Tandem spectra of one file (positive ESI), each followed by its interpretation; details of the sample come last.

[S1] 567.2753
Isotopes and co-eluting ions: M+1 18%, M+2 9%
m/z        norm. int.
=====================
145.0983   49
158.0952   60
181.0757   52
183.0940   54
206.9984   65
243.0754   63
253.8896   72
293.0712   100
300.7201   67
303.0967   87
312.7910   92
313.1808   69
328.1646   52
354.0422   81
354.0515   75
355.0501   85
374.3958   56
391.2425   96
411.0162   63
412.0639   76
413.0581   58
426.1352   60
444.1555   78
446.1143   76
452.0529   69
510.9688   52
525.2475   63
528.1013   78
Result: Ion formula probably C27H44NaO11+. This scan alone may not settle the call. Much of the strong signal is not assigned to this ion. RT = 331 s Energy setting: 15.

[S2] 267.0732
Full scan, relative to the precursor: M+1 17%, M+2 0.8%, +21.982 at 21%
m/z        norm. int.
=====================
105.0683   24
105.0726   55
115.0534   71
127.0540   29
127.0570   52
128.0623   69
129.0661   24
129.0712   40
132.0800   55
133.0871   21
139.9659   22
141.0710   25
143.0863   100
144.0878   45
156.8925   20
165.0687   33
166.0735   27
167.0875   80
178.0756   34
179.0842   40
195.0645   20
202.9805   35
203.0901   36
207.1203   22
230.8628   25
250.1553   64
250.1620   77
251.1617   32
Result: Ion formula probably C13H12N2NaO3+. This scan alone may not settle the call. Much of the strong signal is not assigned to this ion. RT = 332 s Energy setting: 15.

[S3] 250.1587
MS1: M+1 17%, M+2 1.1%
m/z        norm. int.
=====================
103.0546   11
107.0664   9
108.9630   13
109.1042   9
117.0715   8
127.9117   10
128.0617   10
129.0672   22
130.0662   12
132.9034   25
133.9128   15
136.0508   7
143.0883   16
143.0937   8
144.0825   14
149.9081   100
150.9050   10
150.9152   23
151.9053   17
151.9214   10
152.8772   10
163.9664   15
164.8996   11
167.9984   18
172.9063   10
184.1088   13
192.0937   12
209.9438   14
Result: Ion formula probably C18H20N+. This ion alone may not settle the call. Much of the strong signal is not assigned to this ion. RT = 333 s Energy setting: 15.

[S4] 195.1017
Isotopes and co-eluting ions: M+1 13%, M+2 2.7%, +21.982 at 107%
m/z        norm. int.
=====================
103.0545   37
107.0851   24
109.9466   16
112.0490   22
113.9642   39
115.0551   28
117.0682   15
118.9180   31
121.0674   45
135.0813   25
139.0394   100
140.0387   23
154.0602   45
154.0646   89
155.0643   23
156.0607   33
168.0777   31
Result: Ion formula probably C11H15O3+. Much of the strong signal is not assigned to this ion. RT = 334 s Energy setting: 15.

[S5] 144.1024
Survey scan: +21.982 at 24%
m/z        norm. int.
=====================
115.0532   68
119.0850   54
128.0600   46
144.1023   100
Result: Ion formula probably C7H14NO2+. Much of the strong signal is not assigned to this ion. RT = 334 s Energy setting: 15.

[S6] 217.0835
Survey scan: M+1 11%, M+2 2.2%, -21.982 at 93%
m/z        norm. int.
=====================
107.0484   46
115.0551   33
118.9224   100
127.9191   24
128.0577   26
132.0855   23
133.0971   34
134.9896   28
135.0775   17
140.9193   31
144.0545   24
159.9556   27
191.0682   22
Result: Ion formula probably C11H14NaO3+. This ion alone may not settle the call. Much of the strong signal is not assigned to this ion. RT = 335 s Energy setting: 15.

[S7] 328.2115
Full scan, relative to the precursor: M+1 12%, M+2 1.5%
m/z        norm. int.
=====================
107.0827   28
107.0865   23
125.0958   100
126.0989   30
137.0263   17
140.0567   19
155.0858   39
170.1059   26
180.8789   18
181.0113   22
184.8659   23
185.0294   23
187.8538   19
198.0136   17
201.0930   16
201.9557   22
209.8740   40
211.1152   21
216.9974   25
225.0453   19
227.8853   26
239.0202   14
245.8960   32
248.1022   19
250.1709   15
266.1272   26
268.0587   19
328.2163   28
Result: Ion formula probably C17H30NO5+. This ion alone may not settle the call. Much of the strong signal is not assigned to this ion. RT = 337 s Energy setting: 15.

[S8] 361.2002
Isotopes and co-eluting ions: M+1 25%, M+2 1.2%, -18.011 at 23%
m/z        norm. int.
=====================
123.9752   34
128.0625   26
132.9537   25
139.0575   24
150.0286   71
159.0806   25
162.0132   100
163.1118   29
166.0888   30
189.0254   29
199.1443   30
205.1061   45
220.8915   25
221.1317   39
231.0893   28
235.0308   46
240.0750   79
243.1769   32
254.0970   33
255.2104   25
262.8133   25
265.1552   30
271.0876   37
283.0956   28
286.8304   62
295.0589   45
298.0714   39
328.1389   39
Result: Ion formula probably C21H29O5+. This scan alone may not settle the call. Much of the strong signal is not assigned to this ion. RT = 337 s Energy setting: 15.

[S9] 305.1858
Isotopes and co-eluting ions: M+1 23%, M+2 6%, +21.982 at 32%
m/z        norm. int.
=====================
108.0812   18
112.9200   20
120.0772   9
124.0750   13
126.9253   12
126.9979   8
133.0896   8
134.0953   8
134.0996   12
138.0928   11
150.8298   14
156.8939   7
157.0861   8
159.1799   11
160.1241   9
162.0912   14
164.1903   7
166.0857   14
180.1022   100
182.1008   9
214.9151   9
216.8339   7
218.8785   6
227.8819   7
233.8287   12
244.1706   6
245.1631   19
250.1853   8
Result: Ion formula C17H25N2O3+; adduct and structure open. This scan alone may not settle the call. RT = 341 s Energy setting: 15.
Annotated peaks: 108.0812 = C7H10N+ (C10H15NO3 lost) | 124.0750 = C7H10NO+ (C10H15NO2 lost) | 134.0953 = C9H12N+ (C8H13NO3 lost) | 138.0928 = C8H12NO+ (C9H13NO2 lost) | 157.0861 = C8H13O3+ (C9H12N2 lost) | 162.0912 = C10H12NO+ (C7H13NO2 lost) | 166.0857 = C9H12NO2+ (C8H13NO lost) | 180.1022 = C10H14NO2+ (C7H11NO lost) | 244.1706 = C16H22NO+ (CH3NO2 lost) | 245.1631 = C15H21N2O+ (C2H4O2 lost)

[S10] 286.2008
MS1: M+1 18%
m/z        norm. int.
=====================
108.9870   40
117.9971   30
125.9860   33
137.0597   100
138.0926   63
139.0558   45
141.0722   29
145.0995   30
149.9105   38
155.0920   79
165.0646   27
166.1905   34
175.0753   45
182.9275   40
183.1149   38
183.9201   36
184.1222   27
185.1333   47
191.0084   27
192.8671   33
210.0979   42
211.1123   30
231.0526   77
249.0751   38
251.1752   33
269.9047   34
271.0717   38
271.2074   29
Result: Ion formula probably C15H28NO4+. Much of the strong signal is not assigned to this ion. RT = 342 s Energy setting: 15.

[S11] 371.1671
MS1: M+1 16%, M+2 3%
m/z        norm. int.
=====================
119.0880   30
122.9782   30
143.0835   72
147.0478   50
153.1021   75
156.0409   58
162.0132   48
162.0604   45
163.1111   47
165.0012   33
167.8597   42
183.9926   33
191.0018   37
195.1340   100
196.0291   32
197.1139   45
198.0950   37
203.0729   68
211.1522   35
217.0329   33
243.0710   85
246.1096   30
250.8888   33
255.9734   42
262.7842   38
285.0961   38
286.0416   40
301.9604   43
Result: Precursor loses C6H8O6 to 195.1340. Formula: undetermined. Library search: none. RT = 342 s Energy setting: 15.

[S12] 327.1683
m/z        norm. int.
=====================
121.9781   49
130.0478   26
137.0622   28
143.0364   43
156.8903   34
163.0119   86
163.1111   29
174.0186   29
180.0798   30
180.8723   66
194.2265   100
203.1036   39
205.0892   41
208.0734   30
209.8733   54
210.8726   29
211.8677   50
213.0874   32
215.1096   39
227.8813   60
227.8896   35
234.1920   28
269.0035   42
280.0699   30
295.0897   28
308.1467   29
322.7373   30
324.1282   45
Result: Ion formula probably C17H24N2NaO3+. This ion alone may not settle the call. Much of the strong signal is not assigned to this ion. The spectrum may be mixed. RT = 343 s Energy setting: 15.

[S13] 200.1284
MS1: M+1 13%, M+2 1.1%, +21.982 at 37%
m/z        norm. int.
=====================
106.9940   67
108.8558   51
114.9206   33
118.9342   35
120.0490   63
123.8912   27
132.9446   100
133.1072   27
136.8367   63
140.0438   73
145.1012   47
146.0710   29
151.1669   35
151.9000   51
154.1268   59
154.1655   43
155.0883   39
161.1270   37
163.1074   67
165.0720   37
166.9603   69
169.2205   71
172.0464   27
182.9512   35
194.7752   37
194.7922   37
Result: Ion formula probably C10H18NO3+. Much of the strong signal is not assigned to this ion. RT = 344 s Energy setting: 15.

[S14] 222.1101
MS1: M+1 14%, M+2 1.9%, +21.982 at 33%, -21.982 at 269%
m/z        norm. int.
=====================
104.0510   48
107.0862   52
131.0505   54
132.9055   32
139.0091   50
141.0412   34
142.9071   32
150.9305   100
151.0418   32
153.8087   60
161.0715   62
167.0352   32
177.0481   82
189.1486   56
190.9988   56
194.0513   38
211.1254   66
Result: Ion formula probably C10H17NNaO3+. This ion alone may not settle the call. Much of the strong signal is not assigned to this ion. RT = 345 s Energy setting: 15.

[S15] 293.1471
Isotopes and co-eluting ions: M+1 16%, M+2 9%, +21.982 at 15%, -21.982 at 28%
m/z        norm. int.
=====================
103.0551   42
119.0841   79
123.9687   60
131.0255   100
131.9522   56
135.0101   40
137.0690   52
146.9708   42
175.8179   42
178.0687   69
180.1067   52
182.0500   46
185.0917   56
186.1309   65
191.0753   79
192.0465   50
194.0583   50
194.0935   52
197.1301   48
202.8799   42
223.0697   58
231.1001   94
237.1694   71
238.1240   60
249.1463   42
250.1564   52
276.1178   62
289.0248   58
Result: Ion formula C13H22N2NaO4+; adduct and structure open. This scan alone may not settle the call. Much of the strong signal is not assigned to this ion. RT = 346 s Energy setting: 15.

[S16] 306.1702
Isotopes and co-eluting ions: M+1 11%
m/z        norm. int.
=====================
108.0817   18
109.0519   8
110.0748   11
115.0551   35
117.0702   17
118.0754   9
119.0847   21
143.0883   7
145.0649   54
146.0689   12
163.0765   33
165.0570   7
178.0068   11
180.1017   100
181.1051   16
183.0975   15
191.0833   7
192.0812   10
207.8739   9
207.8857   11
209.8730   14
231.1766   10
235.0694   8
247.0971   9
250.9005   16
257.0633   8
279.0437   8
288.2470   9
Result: Ion formula probably C17H24NO4+. RT = 347 s Energy setting: 15.
Annotated peaks: 108.0817 = C7H10N+ (C10H14O4 lost) | 115.0551 = C9H7+ (C8H17NO4 lost) | 117.0702 = C9H9+ (C8H15NO4 lost) | 119.0847 = C9H11+ (C8H13NO4 lost) | 145.0649 = C10H9O+ (C7H15NO3 lost) | 163.0765 = C10H11O2+ (C7H13NO2 lost) | 180.1017 = C10H14NO2+ (C7H10O2 lost) | 192.0812 = C14H10N+ (C3H14O4 lost) | 231.1766 = C16H23O+ (CHNO3 lost) | 247.0971 = C14H15O4+ (C3H9N lost)

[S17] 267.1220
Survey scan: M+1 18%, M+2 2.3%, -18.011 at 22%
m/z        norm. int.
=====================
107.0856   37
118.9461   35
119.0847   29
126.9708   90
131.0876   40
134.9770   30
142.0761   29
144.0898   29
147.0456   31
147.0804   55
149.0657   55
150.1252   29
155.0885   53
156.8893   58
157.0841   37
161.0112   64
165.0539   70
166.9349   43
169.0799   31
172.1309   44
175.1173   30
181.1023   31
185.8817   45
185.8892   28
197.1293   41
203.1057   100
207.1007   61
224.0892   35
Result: Ion formula probably C14H19O5+. Much of the strong signal is not assigned to this ion. RT = 349 s Energy setting: 15.

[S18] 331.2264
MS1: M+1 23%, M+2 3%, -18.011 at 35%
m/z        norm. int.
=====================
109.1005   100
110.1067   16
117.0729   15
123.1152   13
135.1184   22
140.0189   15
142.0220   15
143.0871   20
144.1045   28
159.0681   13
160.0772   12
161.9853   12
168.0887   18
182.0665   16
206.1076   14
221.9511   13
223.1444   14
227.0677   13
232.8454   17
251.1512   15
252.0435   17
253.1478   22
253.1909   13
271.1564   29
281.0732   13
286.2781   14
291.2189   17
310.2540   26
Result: Ion formula probably C21H31O3+. Much of the strong signal is not assigned to this ion. RT = 350 s Energy setting: 15.

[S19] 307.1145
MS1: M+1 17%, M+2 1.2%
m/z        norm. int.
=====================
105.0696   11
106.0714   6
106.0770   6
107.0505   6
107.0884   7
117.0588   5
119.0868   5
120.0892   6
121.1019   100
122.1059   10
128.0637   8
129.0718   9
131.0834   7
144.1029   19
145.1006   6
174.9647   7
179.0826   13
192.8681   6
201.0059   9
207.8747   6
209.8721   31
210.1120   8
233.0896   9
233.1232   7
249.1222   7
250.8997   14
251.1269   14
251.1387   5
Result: Small ions: 144.1029 C7H14NO2+, 121.1019 C9H13+, 119.0868 C9H11+. Formula: undetermined. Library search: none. RT = 350 s Energy setting: 15.

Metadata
MS platform: Waters SYNAPT G2-S
